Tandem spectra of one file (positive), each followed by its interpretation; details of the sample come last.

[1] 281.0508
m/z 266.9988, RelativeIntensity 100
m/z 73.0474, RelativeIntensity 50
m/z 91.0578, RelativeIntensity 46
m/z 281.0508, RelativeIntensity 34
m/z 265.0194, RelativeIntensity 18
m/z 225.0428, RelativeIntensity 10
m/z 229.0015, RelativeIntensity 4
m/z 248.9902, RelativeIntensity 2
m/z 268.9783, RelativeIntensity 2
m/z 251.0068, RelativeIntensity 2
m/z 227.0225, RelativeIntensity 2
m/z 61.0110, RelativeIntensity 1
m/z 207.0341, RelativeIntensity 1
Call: Reads as siloxane background ion. Eluted at 0.0 min.

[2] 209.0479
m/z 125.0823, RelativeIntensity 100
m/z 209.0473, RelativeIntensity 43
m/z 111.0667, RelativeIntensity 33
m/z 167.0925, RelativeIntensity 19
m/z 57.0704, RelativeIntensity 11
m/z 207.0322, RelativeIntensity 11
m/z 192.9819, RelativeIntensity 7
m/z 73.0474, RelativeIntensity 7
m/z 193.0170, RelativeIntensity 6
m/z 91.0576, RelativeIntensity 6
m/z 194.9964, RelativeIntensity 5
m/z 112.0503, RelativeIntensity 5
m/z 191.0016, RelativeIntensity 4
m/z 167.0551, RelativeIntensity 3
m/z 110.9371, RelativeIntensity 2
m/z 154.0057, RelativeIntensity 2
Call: Reads as siloxane background ion. A better scan would help confirm this. Eluted at 0.1 min.

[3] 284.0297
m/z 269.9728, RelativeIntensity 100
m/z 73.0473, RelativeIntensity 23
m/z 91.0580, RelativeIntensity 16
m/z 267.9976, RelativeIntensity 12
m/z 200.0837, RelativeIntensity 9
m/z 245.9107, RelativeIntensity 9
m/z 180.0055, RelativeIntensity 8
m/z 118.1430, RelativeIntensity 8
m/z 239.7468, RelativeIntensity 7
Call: Reads as inorganic or metal-containing ion. A better scan would help confirm this. Eluted at 0.1 min.

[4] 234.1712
m/z 161.0823, RelativeIntensity 100, label C8H9N4+ (loss of C4H11N)
m/z 137.0823, RelativeIntensity 71, label C6H9N4+ (loss of C6H11N)
m/z 227.0223, RelativeIntensity 36
m/z 178.1089, RelativeIntensity 32, label C8H12N5+ (loss of C4H8)
m/z 57.0706, RelativeIntensity 26, label C4H9+
m/z 211.0281, RelativeIntensity 23
m/z 95.0608, RelativeIntensity 19, label C5H7N2+
m/z 234.1719, RelativeIntensity 16, label C12H20N5+ precursor
m/z 179.0928, RelativeIntensity 7
m/z 96.0559, RelativeIntensity 7, label C4H6N3+
m/z 68.0501, RelativeIntensity 6, label C4H6N+
m/z 69.0452, RelativeIntensity 5, label C3H5N2+
m/z 93.1096, RelativeIntensity 5
m/z 109.8473, RelativeIntensity 5
m/z 57.9940, RelativeIntensity 4
m/z 111.0278, RelativeIntensity 4
m/z 171.1328, RelativeIntensity 4
Call: C12H20N5+; most likely C12H19N5 as [M+H]+. No structure assigned. Eluted at 0.2 min.

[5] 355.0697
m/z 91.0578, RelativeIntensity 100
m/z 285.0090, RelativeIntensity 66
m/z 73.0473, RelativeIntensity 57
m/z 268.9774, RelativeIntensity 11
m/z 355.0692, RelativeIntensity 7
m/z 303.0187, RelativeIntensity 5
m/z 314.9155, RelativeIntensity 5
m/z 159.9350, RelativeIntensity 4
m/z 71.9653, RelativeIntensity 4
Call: Reads as siloxane background ion. Eluted at 0.2 min.

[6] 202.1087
m/z 161.0822, RelativeIntensity 100, label C8H9N4+ (loss of C2H3N)
m/z 179.0927, RelativeIntensity 51
m/z 202.1078, RelativeIntensity 13, label C10H12N5+ precursor
m/z 57.0465, RelativeIntensity 5
m/z 60.0574, RelativeIntensity 5
Call: Tentative composition C10H12N5+. Eluted at 0.2 min.

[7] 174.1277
m/z 174.1276, RelativeIntensity 100, label C12H16N+ precursor
m/z 88.0219, RelativeIntensity 28
m/z 132.0810, RelativeIntensity 22, label C9H10N+ (loss of C3H6)
m/z 159.1038, RelativeIntensity 10, label C11H13N+•
m/z 167.0556, RelativeIntensity 8
m/z 145.0890, RelativeIntensity 7, label C10H11N+•
m/z 118.0654, RelativeIntensity 6, label C8H8N+ (loss of C4H8)
m/z 57.0709, RelativeIntensity 5, label C4H9+
m/z 158.0954, RelativeIntensity 4
Call: Ion formula C12H16N+; adduct and structure open. A better scan would help confirm this. Eluted at 0.3 min.
Candidates for C12H15N [M+H]+, with the chance of each: 34% 2,2,4-Trimethyl-1,2-dihydroquinoline, CC1=CC(C)(C)Nc2ccccc21; 66% not listed

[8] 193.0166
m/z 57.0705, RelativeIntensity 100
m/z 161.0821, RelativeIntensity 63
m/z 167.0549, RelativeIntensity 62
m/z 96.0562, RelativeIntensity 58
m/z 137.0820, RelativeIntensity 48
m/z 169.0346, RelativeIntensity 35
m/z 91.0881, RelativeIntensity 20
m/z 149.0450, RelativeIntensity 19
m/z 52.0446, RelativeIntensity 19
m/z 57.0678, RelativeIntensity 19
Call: Reads as siloxane background ion. A better scan would help confirm this. Eluted at 0.3 min.

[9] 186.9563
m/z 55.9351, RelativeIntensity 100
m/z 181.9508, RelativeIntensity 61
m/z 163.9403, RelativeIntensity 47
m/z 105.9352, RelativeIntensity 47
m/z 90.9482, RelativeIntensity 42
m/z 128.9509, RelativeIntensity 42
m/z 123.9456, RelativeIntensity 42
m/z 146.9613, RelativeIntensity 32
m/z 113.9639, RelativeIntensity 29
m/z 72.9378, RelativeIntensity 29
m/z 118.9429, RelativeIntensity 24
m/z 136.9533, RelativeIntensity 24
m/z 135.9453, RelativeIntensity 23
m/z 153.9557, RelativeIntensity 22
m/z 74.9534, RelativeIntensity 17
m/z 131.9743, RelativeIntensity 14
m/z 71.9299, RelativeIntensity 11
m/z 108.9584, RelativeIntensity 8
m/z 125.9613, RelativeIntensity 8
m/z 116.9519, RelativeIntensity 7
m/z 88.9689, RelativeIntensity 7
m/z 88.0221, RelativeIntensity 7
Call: Reads as inorganic or metal-containing ion. Eluted at 0.3 min.

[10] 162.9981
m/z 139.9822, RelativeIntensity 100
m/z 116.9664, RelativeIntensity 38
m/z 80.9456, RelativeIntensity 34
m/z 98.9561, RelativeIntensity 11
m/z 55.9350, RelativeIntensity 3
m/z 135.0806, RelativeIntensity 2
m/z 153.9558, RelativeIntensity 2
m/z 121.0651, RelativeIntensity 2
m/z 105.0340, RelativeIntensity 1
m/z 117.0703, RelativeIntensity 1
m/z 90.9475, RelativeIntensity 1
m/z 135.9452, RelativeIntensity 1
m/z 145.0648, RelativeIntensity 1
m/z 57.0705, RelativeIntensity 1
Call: Reads as inorganic or metal-containing ion. Eluted at 0.3 min.

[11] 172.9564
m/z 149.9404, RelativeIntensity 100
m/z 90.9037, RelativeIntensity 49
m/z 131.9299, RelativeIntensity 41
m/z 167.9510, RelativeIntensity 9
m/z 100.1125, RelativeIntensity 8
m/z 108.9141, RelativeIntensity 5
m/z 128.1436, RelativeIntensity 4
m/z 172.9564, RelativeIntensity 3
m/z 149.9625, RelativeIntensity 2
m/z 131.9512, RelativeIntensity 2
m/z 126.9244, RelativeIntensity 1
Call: Reads as inorganic or metal-containing ion. Eluted at 0.3 min.

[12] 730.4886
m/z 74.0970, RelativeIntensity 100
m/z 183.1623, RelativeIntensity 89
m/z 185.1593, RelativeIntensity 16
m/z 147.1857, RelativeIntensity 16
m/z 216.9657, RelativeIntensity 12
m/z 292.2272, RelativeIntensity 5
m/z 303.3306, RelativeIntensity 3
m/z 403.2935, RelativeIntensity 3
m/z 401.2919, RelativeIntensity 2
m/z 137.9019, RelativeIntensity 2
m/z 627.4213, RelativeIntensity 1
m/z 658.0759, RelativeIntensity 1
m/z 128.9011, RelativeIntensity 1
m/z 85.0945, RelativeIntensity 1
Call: Formula candidates: C42H68NO9+, score 0.57. Top candidate: [M+H]+ of C42H67NO9. Under C42H68NO9+: fragment formulas: 292.2272 C18H30NO2+, 74.0970 C4H12N+. Eluted at 0.3 min.

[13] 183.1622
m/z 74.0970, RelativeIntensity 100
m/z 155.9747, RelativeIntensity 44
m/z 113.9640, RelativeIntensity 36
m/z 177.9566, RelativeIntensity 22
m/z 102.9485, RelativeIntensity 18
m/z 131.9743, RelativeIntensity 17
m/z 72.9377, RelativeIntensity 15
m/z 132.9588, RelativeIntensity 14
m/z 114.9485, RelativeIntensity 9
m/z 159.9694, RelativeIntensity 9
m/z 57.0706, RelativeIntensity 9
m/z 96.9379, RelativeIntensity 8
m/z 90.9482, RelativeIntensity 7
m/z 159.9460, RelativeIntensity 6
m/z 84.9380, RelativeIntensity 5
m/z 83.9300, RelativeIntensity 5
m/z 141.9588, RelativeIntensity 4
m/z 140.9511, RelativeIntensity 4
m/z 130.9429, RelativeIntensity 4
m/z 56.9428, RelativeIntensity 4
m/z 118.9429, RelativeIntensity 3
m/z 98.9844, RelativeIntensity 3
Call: Low-mass fragments fit 74.0970 C4H12N+. Eluted at 0.4 min.

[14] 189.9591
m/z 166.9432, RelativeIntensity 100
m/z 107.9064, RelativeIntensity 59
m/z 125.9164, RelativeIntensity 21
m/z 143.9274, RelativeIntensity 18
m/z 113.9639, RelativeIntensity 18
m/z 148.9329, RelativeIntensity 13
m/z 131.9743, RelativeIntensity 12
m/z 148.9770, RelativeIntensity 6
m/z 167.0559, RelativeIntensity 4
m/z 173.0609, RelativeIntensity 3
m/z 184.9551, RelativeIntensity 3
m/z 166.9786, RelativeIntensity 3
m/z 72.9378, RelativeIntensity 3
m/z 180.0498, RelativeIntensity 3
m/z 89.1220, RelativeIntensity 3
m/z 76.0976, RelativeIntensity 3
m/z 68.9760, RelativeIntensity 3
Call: Reads as inorganic or metal-containing ion. Eluted at 0.5 min.

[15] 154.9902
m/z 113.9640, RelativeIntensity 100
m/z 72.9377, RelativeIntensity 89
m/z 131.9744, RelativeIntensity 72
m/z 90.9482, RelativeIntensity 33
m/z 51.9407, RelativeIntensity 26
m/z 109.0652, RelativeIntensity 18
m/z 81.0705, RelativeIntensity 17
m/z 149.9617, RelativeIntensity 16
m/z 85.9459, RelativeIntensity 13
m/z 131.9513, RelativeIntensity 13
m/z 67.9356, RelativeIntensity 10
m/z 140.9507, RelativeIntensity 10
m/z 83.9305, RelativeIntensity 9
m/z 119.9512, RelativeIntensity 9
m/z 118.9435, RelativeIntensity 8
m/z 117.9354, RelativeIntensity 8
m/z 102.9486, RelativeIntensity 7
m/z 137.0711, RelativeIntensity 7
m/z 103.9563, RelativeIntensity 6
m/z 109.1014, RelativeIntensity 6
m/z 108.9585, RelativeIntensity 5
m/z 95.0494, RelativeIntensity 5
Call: Reads as inorganic or metal-containing ion. Eluted at 0.5 min.

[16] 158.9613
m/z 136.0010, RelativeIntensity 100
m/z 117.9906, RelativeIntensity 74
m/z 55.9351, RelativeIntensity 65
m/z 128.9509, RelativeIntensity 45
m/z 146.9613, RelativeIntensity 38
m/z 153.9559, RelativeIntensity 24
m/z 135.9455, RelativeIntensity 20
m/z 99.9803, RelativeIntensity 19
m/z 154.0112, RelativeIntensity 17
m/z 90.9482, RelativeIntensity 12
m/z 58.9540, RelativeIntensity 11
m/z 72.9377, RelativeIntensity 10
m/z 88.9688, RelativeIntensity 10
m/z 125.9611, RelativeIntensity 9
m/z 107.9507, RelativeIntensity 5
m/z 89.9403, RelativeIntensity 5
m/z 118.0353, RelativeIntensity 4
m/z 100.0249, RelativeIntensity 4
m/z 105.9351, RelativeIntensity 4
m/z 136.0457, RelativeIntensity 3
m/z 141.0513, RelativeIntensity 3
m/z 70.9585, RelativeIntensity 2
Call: Reads as inorganic or metal-containing ion. Eluted at 0.5 min.

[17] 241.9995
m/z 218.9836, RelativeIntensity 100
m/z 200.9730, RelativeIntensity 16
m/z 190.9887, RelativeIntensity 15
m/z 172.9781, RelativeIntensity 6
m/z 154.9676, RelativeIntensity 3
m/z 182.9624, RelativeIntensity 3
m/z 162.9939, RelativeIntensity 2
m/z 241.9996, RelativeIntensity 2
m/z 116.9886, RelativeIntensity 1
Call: Reads as inorganic or metal-containing ion. Eluted at 0.5 min.

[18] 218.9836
m/z 218.9835, RelativeIntensity 100, label C7H4N2NaO3S+ precursor
m/z 190.9886, RelativeIntensity 22, label C6H4N2NaO2S+ (loss of CO)
m/z 200.9729, RelativeIntensity 12
m/z 172.9780, RelativeIntensity 7
m/z 162.9938, RelativeIntensity 3, label C5H4N2NaOS+ (loss of C2O2)
m/z 154.9675, RelativeIntensity 2
m/z 84.9602, RelativeIntensity 2
m/z 182.9622, RelativeIntensity 2
m/z 134.9989, RelativeIntensity 2, label C4H4N2NaS+ (loss of C3O3)
m/z 116.9886, RelativeIntensity 1
m/z 144.9833, RelativeIntensity 1
m/z 98.9781, RelativeIntensity 1
m/z 126.9729, RelativeIntensity 1
Call: Tentative composition C7H4N2NaO3S+. The call may need more than this one scan. Eluted at 0.5 min.

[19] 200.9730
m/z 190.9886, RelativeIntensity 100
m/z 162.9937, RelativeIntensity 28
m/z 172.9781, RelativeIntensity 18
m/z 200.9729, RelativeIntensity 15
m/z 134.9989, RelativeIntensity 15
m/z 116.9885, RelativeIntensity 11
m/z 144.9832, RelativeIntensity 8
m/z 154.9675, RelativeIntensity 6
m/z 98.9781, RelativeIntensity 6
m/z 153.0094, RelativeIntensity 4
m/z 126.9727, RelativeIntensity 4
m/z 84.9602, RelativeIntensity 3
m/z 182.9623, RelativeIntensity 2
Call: Likely calcium adduct ion: CaC8H3NO3+. Eluted at 0.5 min.

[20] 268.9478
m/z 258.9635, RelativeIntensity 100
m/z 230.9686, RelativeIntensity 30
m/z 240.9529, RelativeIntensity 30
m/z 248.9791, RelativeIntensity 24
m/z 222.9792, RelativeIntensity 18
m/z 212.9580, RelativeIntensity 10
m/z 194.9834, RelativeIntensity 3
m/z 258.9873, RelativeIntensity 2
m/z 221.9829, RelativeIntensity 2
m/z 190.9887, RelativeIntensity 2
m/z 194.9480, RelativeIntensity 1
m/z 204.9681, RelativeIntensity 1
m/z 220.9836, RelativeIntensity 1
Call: Reads as inorganic or metal-containing ion. Eluted at 0.5 min.

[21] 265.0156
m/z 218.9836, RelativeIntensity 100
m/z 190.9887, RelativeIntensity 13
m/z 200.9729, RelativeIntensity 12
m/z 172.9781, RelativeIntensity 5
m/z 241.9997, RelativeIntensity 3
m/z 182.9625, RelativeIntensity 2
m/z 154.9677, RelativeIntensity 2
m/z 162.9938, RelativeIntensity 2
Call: Reads as metal adduct ion. Eluted at 0.5 min.

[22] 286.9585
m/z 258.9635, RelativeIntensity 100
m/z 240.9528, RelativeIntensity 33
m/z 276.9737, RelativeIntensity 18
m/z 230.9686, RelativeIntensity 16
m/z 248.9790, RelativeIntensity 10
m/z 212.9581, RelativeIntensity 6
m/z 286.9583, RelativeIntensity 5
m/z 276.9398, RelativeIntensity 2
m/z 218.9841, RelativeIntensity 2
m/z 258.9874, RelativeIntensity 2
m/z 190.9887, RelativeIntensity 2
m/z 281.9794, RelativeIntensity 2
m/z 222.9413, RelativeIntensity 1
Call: Reads as inorganic or metal-containing ion. Eluted at 0.5 min.

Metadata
Source given for the study: environmental samples
Instrument: Q Exactive
Study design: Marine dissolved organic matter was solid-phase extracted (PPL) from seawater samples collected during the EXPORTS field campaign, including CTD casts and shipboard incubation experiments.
Sample: material: seawater dissolved organic matter (PPL extract); setting: CTD cast seawater; method: LC-MS/MS positive mode, Q Exactive
Project: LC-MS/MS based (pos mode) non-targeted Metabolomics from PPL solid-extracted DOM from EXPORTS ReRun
